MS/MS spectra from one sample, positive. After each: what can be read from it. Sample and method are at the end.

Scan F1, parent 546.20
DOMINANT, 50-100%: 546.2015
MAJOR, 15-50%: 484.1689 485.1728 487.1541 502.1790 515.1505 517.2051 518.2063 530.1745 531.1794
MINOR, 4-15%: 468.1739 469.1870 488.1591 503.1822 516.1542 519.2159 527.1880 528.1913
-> No annotation. Elutes at 6.7 min.

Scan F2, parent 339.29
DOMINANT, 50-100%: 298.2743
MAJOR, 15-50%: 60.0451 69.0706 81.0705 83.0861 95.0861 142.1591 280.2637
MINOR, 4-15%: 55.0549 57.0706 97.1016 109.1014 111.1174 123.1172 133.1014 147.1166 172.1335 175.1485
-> Low-mass fragments fit 133.1014 C10H13+, 123.1172 C9H15+, 111.1174 C8H15+, 109.1014 C8H13+, 97.1016 C7H13+, 95.0861 C7H11+, 83.0861 C6H11+, 81.0705 C6H9+, 69.0706 C5H9+, 60.0451 C2H6NO+, 57.0706 C4H9+, 55.0549 C4H7+. Elutes at 6.8 min.

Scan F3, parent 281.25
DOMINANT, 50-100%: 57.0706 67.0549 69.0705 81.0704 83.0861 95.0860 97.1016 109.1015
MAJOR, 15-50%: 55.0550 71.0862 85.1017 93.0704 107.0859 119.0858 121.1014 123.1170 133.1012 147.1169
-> Low-mass fragments fit 85.1017 C6H13+, 83.0861 C6H11+, 81.0704 C6H9+, 71.0862 C5H11+, 69.0705 C5H9+, 67.0549 C5H7+, 57.0706 C4H9+, 55.0550 C4H7+. Elutes at 6.7 min.

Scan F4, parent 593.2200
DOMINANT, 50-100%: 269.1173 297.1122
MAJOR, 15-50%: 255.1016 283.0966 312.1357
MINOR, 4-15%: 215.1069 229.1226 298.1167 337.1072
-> Possibly a dimer of the ion at 297.1122. Elutes at 6.6 min.

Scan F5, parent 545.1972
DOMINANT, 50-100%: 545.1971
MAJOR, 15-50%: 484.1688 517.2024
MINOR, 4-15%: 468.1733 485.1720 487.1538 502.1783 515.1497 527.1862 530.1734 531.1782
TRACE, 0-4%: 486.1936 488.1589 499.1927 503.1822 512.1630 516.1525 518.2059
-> Not annotated. Elutes at 6.7 min.

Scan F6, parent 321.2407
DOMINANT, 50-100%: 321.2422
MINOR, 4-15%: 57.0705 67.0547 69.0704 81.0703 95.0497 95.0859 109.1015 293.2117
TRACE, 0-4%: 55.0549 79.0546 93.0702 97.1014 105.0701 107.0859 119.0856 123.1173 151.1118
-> Low-mass fragments fit 123.1173 C9H15+, 119.0856 C9H11+, 109.1015 C8H13+, 107.0859 C8H11+, 105.0701 C8H9+, 97.1014 C7H13+, 95.0859 C7H11+, 95.0497 C6H7O+, 93.0702 C7H9+, 81.0703 C6H9+, 79.0546 C6H7+, 69.0704 C5H9+, 67.0547 C5H7+, 57.0705 C4H9+, 55.0549 C4H7+. Elutes at 6.6 min.

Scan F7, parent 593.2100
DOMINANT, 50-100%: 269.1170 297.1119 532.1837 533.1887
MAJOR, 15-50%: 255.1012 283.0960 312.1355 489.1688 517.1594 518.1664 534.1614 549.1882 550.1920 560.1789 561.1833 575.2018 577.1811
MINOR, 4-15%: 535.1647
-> No annotation. Elutes at 6.8 min.

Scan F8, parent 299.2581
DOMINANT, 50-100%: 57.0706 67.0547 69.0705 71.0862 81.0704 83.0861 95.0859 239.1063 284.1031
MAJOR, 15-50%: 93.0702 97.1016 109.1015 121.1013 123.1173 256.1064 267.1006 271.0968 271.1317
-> Low-mass fragments fit 123.1173 C9H15+, 109.1015 C8H13+, 97.1016 C7H13+, 95.0859 C7H11+, 93.0702 C7H9+, 83.0861 C6H11+, 81.0704 C6H9+, 71.0862 C5H11+, 69.0705 C5H9+, 67.0547 C5H7+, 57.0706 C4H9+. Elutes at 6.6 min.

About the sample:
Organism: Euphorbiaceae
MS platform: Q-Exactive Plus
Preparation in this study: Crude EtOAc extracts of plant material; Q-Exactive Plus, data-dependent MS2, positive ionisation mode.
Setting: New Caledonia
Extract: ethyl acetate
Method: Q-Exactive Plus, ddMS2, positive mode
Material: plant crude extract
Title: New Caledonian Euphorbiaceae part1
Keywords: euphorbiaceae, new-caledonia
Repository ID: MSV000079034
